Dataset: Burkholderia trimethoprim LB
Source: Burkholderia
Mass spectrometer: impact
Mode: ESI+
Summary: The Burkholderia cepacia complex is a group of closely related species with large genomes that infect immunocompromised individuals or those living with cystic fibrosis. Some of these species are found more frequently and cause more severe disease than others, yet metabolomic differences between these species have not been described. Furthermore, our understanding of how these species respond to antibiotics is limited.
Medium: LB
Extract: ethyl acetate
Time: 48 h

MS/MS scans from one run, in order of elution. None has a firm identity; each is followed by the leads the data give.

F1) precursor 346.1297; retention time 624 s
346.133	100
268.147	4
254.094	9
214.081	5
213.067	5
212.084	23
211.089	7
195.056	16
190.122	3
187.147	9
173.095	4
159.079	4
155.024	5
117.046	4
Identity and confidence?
Tentative formulas, best first: C18H21ClN3O2+ (score 0.14, explains 90%). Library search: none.

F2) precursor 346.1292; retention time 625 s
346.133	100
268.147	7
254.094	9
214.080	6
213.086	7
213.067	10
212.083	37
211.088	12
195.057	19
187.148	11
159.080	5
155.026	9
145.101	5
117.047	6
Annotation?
Probably not a sample metabolite as such: calcium adduct ion, CaC14H27N2O3Cl+.

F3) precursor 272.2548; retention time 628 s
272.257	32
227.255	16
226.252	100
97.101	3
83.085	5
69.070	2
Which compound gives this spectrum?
Tentatively 2-aminohexadecanoic acid, CCCCCCCCCCCCCCC(N)C(=O)O or a related isomer (C16H33NO2, [M+H]+). Likely class: Carboxylic acids and derivatives.
Possible structures for C16H33NO2 [M+H]+ (probability): 2-aminohexadecanoic acid, CCCCCCCCCCCCCCC(N)C(=O)O 53% | none of these 47%
Assigned peaks: m/z 83.085 C6H11+ | m/z 226.252 C15H32N+ loss of CH2O2 | m/z 272.257 C16H34NO2+ precursor

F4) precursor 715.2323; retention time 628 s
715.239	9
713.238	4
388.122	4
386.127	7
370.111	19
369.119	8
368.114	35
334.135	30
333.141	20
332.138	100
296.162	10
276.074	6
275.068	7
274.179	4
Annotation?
Formula: undetermined. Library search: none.

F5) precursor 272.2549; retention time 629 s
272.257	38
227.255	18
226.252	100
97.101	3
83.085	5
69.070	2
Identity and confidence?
Tentatively 2-aminohexadecanoic acid, CCCCCCCCCCCCCCC(N)C(=O)O or a related isomer (C16H33NO2, [M+H]+). Likely class: Carboxylic acids and derivatives.
Possible structures for C16H33NO2 [M+H]+ (probability): 2-aminohexadecanoic acid, CCCCCCCCCCCCCCC(N)C(=O)O 53% | none of these 47%
Assigned peaks: m/z 83.085 C6H11+ | m/z 226.252 C15H32N+ loss of CH2O2 | m/z 272.257 C16H34NO2+ precursor

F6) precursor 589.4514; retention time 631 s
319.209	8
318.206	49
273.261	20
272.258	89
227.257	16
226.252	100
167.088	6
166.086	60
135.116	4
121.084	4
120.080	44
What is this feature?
Ion C35H61N2O5+, likely [M+H]+ of C35H60N2O5; structure open.
Assigned peaks: m/z 120.080 C8H10N+ | m/z 166.086 C9H12NO2+ | m/z 226.252 C15H32N+ | m/z 272.258 C16H34NO2+ | m/z 318.206 C19H28NO3+

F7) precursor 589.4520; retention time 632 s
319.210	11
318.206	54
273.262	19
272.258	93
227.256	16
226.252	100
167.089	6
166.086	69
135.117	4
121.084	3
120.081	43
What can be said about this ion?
Ion C35H61N2O5+, likely [M+H]+ of C35H60N2O5; structure open.
Assigned peaks: m/z 120.081 C8H10N+ | m/z 166.086 C9H12NO2+ | m/z 226.252 C15H32N+ | m/z 272.258 C16H34NO2+ | m/z 318.206 C19H28NO3+

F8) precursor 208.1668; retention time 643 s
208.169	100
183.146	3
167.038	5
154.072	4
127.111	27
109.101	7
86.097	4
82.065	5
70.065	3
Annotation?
Ion C13H22NO+, likely [M+H]+ of C13H21NO; structure open.
Assigned peaks: m/z 70.065 C4H8N+ | m/z 82.065 C5H8N+ | m/z 86.097 C5H12N+ | m/z 109.101 C8H13+ loss of C5H9NO | m/z 127.111 C8H15O+ loss of C5H7N | m/z 208.169 C13H22NO+ precursor

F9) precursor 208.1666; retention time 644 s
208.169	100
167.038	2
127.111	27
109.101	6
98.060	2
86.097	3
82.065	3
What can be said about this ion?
Ion C13H22NO+, likely [M+H]+ of C13H21NO; structure open.
Assigned peaks: m/z 82.065 C5H8N+ | m/z 86.097 C5H12N+ | m/z 98.060 C5H8NO+ | m/z 109.101 C8H13+ loss of C5H9NO | m/z 127.111 C8H15O+ loss of C5H7N | m/z 208.169 C13H22NO+ precursor

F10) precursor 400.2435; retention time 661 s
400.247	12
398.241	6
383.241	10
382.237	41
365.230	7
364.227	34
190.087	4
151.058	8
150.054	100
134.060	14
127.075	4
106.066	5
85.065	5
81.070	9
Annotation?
Ion C24H34NO4+, likely [M+H]+ of C24H33NO4; structure open.
Possible structures for C24H33NO4 [M+H]+ (probability): CC(=CCCC(C)=CCc1cc(C(=O)O)ccc1N)CCC=C(C)CCC(=O)O (in silico) 17% | none of these 83%
Assigned peaks: m/z 81.070 C6H9+ | m/z 85.065 C5H9O+ | m/z 106.066 C7H8N+ | m/z 134.060 C8H8NO+ | m/z 150.054 C8H8NO2+ | m/z 190.087 C11H12NO2+ | m/z 364.227 C24H30NO2+ loss of 2 H2O | m/z 382.237 C24H32NO3+ loss of H2O

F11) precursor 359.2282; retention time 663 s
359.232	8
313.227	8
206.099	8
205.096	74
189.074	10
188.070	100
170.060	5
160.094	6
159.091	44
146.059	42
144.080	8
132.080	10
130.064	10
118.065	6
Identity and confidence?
Tentatively C10:0 N-Acyl Tryptophan, CCCCCCCCCC(=O)NC(Cc1c[nH]c2ccccc12)C(=O)O or a related isomer (C21H30N2O3, [M+H]+).
Assigned peaks: m/z 118.065 C8H8N+ | m/z 130.064 C9H8N+ | m/z 132.080 C9H10N+ | m/z 144.080 C10H10N+ | m/z 146.059 C9H8NO+ | m/z 159.091 C10H11N2+ | m/z 170.060 C11H8NO+ | m/z 188.070 C11H10NO2+ | m/z 205.096 C11H13N2O2+ | m/z 313.227 C20H29N2O+ loss of CH2O2 | m/z 359.232 C21H31N2O3+ precursor

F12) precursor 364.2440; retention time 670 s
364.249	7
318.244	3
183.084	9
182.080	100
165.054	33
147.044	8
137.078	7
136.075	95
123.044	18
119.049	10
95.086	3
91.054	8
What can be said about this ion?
Likely N-Dodecanoyl-Tyrosine, CCCCCCCCCCCC(=O)NC(Cc1ccc(O)cc1)C(=O)O or a close isomer (C21H33NO4, [M+H]+). Likely class: Carboxylic acids and derivatives.
Possible structures for C21H33NO4 [M+H]+ (probability): N-Dodecanoyl-Tyrosine, CCCCCCCCCCCC(=O)NC(Cc1ccc(O)cc1)C(=O)O 84% | none of these 16%
Assigned peaks: m/z 91.054 C7H7+ | m/z 119.049 C8H7O+ | m/z 123.044 C7H7O2+ | m/z 136.075 C8H10NO+ | m/z 147.044 C9H7O2+ | m/z 165.054 C9H9O3+ | m/z 182.080 C9H12NO3+ | m/z 364.249 C21H34NO4+ precursor

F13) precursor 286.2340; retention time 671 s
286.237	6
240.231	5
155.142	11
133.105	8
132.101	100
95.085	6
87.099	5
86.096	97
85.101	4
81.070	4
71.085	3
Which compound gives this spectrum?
Tentatively 2-(decanoylamino)hexanoic acid, CCCCCCCCCC(=O)NC(CCCC)C(=O)O or a related isomer (C16H31NO3, [M+H]+). Likely class: Carboxylic acids and derivatives.
Possible structures for C16H31NO3 [M+H]+ (probability): Leu-C10:0, CCCCCCCCCC(=O)NC(CC(C)C)C(=O)O 30% | 2-(decanoylamino)hexanoic acid, CCCCCCCCCC(=O)NC(CCCC)C(=O)O 4% | 2-(decanoylamino)-3-methylpentanoic acid, CCCCCCCCCC(=O)NC(C(=O)O)C(C)CC (in silico) 3% | none of these 63%
Assigned peaks: m/z 81.070 C6H9+ | m/z 85.101 C6H13+ | m/z 86.096 C5H12N+ | m/z 95.085 C7H11+ | m/z 132.101 C6H14NO2+ | m/z 155.142 C10H19O+ | m/z 240.231 C15H30NO+ loss of CH2O2 | m/z 286.237 C16H32NO3+ precursor

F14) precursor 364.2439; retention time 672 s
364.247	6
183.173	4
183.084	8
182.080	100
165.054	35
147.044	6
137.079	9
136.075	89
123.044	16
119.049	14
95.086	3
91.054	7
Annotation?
Likely N-Dodecanoyl-Tyrosine, CCCCCCCCCCCC(=O)NC(Cc1ccc(O)cc1)C(=O)O or a close isomer (C21H33NO4, [M+H]+). Likely class: Carboxylic acids and derivatives.
Possible structures for C21H33NO4 [M+H]+ (probability): N-Dodecanoyl-Tyrosine, CCCCCCCCCCCC(=O)NC(Cc1ccc(O)cc1)C(=O)O 84% | none of these 16%
Assigned peaks: m/z 91.054 C7H7+ | m/z 119.049 C8H7O+ | m/z 123.044 C7H7O2+ | m/z 136.075 C8H10NO+ | m/z 147.044 C9H7O2+ | m/z 165.054 C9H9O3+ | m/z 182.080 C9H12NO3+ | m/z 364.247 C21H34NO4+ precursor

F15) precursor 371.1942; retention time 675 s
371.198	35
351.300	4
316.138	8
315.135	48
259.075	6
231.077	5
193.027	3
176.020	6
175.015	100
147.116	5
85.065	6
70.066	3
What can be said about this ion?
Tentative formulas, best first: C21H27N2O4+ (score 0.11, explains 74%). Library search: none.

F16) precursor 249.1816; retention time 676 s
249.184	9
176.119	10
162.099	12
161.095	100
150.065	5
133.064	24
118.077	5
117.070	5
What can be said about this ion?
Ion C16H25O2+, likely [M+H]+ of C16H24O2; structure open. Likely class: Organooxygen compounds.
Assigned peaks: m/z 117.070 C9H9+ | m/z 133.064 C9H9O+ | m/z 161.095 C11H13O+ loss of C5H12O | m/z 249.184 C16H25O2+ precursor

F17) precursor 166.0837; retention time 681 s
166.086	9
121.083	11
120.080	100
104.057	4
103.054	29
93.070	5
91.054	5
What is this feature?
Ion C9H12NO2+, likely [M+H]+ of C9H11NO2; structure open.
Possible structures for C9H11NO2 [M+H]+ (probability): Phenylalanine, NC(Cc1ccccc1)C(=O)O 30% | none of these 70%
Assigned peaks: m/z 91.054 C7H7+ loss of C2H5NO2 | m/z 93.070 C7H9+ loss of C2H3NO2 | m/z 103.054 C8H7+ loss of CH5NO2 | m/z 120.080 C8H10N+ loss of CH2O2 | m/z 166.086 C9H12NO2+ precursor

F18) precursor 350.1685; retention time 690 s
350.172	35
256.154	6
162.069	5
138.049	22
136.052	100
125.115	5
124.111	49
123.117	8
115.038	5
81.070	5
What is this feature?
By mass alone: 123.117 C9H15+, 81.070 C6H9+. Formula: undetermined. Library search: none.

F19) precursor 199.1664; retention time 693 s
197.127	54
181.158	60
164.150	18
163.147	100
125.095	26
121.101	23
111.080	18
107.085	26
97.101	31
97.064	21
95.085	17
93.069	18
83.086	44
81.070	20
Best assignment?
Formula: undetermined. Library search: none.

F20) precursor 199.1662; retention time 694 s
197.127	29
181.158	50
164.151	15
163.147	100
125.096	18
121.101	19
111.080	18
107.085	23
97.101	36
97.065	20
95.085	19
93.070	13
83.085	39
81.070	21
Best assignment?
Ion C12H23O2+, likely [M+H]+ of C12H22O2; structure open.
Assigned peaks: m/z 81.070 C6H9+ | m/z 83.085 C6H11+ | m/z 93.070 C7H9+ | m/z 95.085 C7H11+ | m/z 97.065 C6H9O+ | m/z 97.101 C7H13+ | m/z 107.085 C8H11+ loss of C4H12O2 | m/z 111.080 C7H11O+ loss of C5H12O | m/z 121.101 C9H13+ loss of C3H10O2 | m/z 125.096 C8H13O+ loss of C4H10O | m/z 163.147 C12H19+ loss of 2 H2O | m/z 181.158 C12H21O+ loss of H2O

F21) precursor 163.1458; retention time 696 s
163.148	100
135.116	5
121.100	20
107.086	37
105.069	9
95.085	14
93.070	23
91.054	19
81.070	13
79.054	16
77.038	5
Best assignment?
Formula: undetermined. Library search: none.

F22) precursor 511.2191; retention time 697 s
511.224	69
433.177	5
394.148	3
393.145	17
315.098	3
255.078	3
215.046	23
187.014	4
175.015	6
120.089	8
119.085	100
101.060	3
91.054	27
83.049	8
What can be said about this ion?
Ion formula probably C29H36O6P+.
Possible structures for C29H35O6P [M+H]+ (probability): CC(C)(c1ccccc1)c1ccc(OP2(=O)OCC(CO)(CO)CO2)c(C(C)(C)c2ccccc2)c1 (in silico) 10% | none of these 90%
Assigned peaks: m/z 83.049 C5H7O+ | m/z 91.054 C7H7+ | m/z 119.085 C9H11+ | m/z 175.015 C6H8O4P+ | m/z 215.046 C9H12O4P+ | m/z 433.177 C23H30O6P+ loss of C6H6 | m/z 511.224 C29H36O6P+ precursor

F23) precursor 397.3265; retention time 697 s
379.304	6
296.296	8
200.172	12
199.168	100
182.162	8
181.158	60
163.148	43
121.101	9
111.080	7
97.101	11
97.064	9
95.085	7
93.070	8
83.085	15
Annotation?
The ion at 199.168 would be the monomer if this is a proton-bound dimer. By mass alone: 121.101 C9H13+, 97.101 C7H13+, 95.085 C7H11+, 93.070 C7H9+, 83.085 C6H11+. Formula: undetermined. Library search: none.

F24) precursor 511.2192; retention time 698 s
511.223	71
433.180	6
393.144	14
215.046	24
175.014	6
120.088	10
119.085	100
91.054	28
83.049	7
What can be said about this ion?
Ion formula probably C29H36O6P+.
Possible structures for C29H35O6P [M+H]+ (probability): CC(C)(c1ccccc1)c1ccc(OP2(=O)OCC(CO)(CO)CO2)c(C(C)(C)c2ccccc2)c1 (in silico) 10% | none of these 90%
Assigned peaks: m/z 83.049 C5H7O+ | m/z 91.054 C7H7+ | m/z 119.085 C9H11+ | m/z 175.014 C6H8O4P+ | m/z 215.046 C9H12O4P+ | m/z 393.144 C20H26O6P+ | m/z 433.180 C23H30O6P+ loss of C6H6 | m/z 511.223 C29H36O6P+ precursor

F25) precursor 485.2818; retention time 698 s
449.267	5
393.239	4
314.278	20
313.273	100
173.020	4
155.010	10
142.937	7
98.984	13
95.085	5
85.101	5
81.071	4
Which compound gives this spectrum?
A weak lead: LPG 16:0, C22H45O9P, [M+H]+.
Assigned peaks: m/z 81.071 C6H9+ | m/z 85.101 C6H13+ | m/z 95.085 C7H11+ | m/z 98.984 H4O4P+ | m/z 155.010 C3H8O5P+ | m/z 173.020 C3H10O6P+ | m/z 313.273 C19H37O3+ | m/z 449.267 C22H42O7P+ loss of 2 H2O

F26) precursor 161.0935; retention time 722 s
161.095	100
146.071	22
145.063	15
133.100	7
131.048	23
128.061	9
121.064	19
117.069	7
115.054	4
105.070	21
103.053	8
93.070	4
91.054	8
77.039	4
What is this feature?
By mass alone: 115.054 C9H7+, 105.070 C8H9+, 93.070 C7H9+. Formula: undetermined. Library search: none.

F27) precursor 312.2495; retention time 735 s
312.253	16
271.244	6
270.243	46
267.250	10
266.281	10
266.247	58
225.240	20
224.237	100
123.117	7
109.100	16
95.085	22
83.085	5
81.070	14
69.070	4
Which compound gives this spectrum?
Ion C18H34NO3+, likely [M+H]+ of C18H33NO3; structure open. Likely class: Carboxylic acids and derivatives.
Possible structures for C18H33NO3 [M+H]+ (probability): CCCCCCC=CCCCCCCC(NC(C)=O)C(=O)O (in silico) 16% | none of these 84%
Assigned peaks: m/z 69.070 C5H9+ | m/z 81.070 C6H9+ | m/z 83.085 C6H11+ | m/z 95.085 C7H11+ | m/z 109.100 C8H13+ | m/z 123.117 C9H15+ | m/z 224.237 C15H30N+ loss of C3H4O3 | m/z 266.247 C17H32NO+ loss of CH2O2 | m/z 270.243 C16H32NO2+ loss of C2H2O | m/z 312.253 C18H34NO3+ precursor

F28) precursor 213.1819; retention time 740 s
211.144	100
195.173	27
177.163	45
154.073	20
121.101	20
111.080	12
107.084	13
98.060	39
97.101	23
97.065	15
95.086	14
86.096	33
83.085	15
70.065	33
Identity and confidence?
Formula: undetermined. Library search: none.

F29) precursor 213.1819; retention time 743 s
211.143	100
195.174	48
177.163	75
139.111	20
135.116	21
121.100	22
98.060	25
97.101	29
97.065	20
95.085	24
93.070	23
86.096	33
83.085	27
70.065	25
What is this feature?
Formula: undetermined. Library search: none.
